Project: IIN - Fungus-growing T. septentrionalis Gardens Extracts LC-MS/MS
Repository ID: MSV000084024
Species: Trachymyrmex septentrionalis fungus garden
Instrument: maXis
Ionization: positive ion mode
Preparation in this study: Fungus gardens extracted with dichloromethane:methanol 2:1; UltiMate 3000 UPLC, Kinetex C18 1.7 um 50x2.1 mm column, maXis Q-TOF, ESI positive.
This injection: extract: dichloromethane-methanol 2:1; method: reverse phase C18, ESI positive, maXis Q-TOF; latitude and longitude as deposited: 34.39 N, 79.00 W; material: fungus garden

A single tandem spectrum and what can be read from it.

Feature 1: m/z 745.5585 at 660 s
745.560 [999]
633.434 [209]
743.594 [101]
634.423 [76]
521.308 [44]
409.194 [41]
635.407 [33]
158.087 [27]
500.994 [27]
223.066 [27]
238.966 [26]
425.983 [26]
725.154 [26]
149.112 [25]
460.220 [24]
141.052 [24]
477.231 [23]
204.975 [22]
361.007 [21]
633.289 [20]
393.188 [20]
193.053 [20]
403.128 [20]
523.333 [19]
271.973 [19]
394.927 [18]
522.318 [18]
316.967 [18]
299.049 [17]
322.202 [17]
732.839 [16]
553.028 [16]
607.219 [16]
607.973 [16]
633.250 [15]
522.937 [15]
Tentative composition C43H78NaO8+.
